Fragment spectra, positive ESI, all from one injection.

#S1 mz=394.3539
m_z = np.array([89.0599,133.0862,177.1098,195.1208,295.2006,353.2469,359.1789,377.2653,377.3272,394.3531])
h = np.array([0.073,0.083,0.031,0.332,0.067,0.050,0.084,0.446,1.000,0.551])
ion = ["","","","","","","","","C21H45O5+","C21H48NO5+ (precursor)"]
-> Tentative composition C21H48NO5+. Class: Organooxygen compounds. Eluted at 2.3 min.
Candidates for C21H44O5 [M+NH4]+, with the chance of each: 2-[2-[2-(2-tridecoxyethoxy)ethoxy]ethoxy]ethanol, CCCCCCCCCCCCCOCCOCCOCCOCCO: 0.46; none of these: 0.54

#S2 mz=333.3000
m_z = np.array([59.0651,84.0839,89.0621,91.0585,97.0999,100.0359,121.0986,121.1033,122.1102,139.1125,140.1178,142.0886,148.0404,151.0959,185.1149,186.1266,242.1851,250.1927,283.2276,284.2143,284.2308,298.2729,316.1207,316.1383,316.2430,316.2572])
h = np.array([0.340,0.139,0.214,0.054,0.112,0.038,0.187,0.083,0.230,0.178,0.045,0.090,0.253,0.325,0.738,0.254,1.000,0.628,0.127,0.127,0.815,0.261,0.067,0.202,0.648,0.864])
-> Tentative composition C19H41O4+. This spectrum alone may not be enough to confirm it. Eluted at 2.3 min.

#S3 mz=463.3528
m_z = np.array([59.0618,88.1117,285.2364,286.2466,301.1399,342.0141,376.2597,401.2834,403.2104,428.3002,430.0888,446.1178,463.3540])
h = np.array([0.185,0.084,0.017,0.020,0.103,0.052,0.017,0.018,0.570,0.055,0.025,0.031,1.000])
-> Composition C27H47N2O4+; not identified further. Another ion of the same compound would help confirm this. Eluted at 2.4 min.

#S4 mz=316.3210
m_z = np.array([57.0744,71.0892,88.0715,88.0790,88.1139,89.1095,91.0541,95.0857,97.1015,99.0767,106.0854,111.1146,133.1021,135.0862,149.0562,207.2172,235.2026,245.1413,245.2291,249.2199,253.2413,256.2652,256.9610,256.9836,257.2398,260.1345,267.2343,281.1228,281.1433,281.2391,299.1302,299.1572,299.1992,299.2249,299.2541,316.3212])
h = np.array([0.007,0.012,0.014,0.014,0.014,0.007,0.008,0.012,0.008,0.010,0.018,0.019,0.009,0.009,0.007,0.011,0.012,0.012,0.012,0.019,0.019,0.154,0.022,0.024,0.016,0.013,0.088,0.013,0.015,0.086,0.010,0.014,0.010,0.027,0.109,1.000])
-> Tentative composition C19H42NO2+. Eluted at 2.5 min.

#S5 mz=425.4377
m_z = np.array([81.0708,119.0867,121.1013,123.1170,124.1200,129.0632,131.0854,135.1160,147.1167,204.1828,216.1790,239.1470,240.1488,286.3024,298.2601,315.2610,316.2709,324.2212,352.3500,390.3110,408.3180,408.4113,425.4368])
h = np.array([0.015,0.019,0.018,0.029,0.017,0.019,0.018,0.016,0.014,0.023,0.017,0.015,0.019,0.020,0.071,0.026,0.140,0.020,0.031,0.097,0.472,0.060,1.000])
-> Losses from the precursor: NH3 to 408.4113. Small ions: 123.1170 C9H15+. Eluted at 2.8 min.

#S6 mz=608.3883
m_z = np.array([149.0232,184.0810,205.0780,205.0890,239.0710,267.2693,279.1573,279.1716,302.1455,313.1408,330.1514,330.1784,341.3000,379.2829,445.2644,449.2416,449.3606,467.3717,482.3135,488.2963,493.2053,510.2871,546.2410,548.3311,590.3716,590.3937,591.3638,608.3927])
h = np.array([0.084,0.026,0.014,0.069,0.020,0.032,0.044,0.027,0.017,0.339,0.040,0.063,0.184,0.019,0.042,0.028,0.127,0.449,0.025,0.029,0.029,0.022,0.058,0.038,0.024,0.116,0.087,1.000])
ion = ["C8H5O3+","C5H14NO6+","","C15H11N+•","C15H11O3+","C18H35O+","C16H23O4+","C13H28O4P+","","C12H26O7P+","","","","C23H39O4+","","","C28H49O4+","C28H51O5+","","C21H47NO9P+","","","","C27H51NO8P+","","","C30H56O9P+","C30H59NO9P+ (precursor)"]
-> Ion C30H59NO9P+, likely [M+H]+ of C30H58NO9P; structure open. Class: Glycerophospholipids. This scan alone may not settle the call. Eluted at 2.8 min.

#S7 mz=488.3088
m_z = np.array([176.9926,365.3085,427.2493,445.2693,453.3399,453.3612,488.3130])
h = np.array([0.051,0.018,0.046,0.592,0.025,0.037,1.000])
ion = ["C3H7NaO5P+","","","C21H43NaO6P+","","","C23H48NNaO6P+ (precursor)"]
-> Tentative composition C23H48NNaO6P+. This spectrum alone may not be enough to confirm it. Eluted at 2.8 min.

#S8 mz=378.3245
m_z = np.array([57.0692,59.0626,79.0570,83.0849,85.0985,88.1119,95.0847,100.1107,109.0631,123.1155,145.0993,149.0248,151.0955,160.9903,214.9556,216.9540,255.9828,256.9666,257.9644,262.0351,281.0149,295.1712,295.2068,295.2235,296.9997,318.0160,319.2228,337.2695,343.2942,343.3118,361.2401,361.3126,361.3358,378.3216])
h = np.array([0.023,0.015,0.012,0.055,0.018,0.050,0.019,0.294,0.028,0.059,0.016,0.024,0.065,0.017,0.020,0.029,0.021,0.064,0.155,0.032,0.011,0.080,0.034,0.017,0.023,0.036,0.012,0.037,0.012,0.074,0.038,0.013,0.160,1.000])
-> Small ions: 95.0847 C7H11+, 88.1119 C5H14N+, 83.0849 C6H11+, 57.0692 C4H9+. Eluted at 3.1 min.

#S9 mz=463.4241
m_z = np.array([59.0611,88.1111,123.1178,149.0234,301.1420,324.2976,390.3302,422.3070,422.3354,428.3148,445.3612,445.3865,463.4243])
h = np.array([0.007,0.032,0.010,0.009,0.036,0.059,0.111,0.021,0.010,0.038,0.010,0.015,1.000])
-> Small ions: 88.1111 C5H14N+, 59.0611 C2H7N2+. Eluted at 3.3 min.

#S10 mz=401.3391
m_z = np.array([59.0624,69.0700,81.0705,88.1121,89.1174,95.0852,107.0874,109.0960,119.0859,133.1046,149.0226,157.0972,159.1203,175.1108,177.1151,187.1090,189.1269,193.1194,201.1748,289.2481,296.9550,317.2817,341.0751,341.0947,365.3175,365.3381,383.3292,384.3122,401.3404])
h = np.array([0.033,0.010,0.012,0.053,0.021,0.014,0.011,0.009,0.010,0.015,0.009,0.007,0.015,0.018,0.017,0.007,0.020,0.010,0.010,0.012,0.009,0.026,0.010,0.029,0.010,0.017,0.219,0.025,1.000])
ion = ["","C5H9+","C6H9+","","","C7H11+","","","C9H11+","","","","","C12H15O+","","","C13H17O+","","","","","C22H37O+","","","","","C27H43O+","","C27H45O2+ (precursor)"]
-> Ion C27H45O2+, likely [M+H]+ of C27H44O2; structure open. This scan alone may not settle the call. Eluted at 3.4 min.
Candidates for C27H44O2 [M+H]+, with the chance of each: alfacalcidol, C=C1C(=CC=C2CCCC3(C)C2CCC3C(C)CCCC(C)C)CC(O)CC1O: 0.29; cholesta-5,7-dien-3beta,25-diol, CC(CCCC(C)(C)O)C1CCC2C3=CC=C4CC(O)CCC4(C)C3CCC21C: 0.06; cholesta-5,7-dien-3beta,4beta-diol, CC(C)CCCC(C)C1CCC2C3=CC=C4C(O)C(O)CCC4(C)C3CCC21C: 0.06; none of these: 0.59

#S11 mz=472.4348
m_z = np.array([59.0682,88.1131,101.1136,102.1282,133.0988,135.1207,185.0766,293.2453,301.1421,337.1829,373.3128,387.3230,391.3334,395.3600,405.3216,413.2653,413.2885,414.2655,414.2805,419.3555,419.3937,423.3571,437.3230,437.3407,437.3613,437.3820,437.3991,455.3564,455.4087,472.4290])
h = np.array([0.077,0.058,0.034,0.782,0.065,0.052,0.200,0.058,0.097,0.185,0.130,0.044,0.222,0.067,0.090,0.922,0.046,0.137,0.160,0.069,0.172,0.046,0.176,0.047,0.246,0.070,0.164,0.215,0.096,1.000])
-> Losses from the precursor: NH3 to 455.4087. Small ions: 102.1282 C6H16N+. Eluted at 3.4 min.

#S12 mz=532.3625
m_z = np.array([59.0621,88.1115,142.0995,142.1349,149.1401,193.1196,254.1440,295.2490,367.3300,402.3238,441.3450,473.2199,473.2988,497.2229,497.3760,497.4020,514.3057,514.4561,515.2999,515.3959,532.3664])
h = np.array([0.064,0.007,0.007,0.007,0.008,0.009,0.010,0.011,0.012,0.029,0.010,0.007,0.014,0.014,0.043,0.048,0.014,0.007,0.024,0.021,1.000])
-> Small ions: 149.1401 C5H17N4O+, 88.1115 C5H14N+. Eluted at 3.5 min.

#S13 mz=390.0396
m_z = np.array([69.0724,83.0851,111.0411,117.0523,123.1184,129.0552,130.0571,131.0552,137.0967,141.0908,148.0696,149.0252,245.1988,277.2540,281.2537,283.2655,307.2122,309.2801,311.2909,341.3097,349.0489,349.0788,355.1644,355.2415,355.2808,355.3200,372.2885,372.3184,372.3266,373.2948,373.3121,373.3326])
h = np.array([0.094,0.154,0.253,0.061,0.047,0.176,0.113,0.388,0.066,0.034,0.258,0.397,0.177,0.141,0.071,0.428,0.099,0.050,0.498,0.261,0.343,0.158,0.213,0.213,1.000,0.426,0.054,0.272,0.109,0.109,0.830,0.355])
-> Small ions: 137.0967 C9H13O+, 129.0552 C6H9O3+, 83.0851 C6H11+. Eluted at 3.6 min.

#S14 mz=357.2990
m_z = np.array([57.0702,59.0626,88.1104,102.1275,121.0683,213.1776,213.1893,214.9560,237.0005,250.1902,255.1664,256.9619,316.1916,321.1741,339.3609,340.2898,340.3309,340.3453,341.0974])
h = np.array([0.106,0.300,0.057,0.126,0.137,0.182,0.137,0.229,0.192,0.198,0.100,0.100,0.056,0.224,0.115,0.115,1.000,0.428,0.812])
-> Small ions: 102.1275 C6H16N+, 57.0702 C4H9+. Eluted at 3.6 min.

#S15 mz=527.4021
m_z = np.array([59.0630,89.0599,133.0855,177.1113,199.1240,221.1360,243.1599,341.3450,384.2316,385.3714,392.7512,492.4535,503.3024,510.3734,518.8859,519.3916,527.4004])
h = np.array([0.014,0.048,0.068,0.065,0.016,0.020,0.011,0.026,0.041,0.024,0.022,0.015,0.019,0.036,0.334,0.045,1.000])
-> Losses from the precursor: NH3 to 510.3734. Small ions: 89.0599 C4H9O2+. Eluted at 3.7 min.

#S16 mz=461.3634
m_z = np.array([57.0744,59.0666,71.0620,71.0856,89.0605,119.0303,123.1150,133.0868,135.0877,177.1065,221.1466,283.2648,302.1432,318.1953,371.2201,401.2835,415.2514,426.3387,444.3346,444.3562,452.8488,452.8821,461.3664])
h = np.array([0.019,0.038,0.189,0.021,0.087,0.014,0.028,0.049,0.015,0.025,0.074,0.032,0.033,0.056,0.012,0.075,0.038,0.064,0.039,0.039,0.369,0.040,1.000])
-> Losses from the precursor: NH3 to 444.3346. Small ions: 89.0605 C4H9O2+, 71.0856 C5H11+. Possible markers: 89.0605 (polyethylene glycol unit). Eluted at 3.9 min.

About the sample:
Organism or sample type: Mus musculus
Treatment: adipocyte conditioned medium, BSA
Genotype: wild type
Material: macrophages
Method: QTOF positive mode
Data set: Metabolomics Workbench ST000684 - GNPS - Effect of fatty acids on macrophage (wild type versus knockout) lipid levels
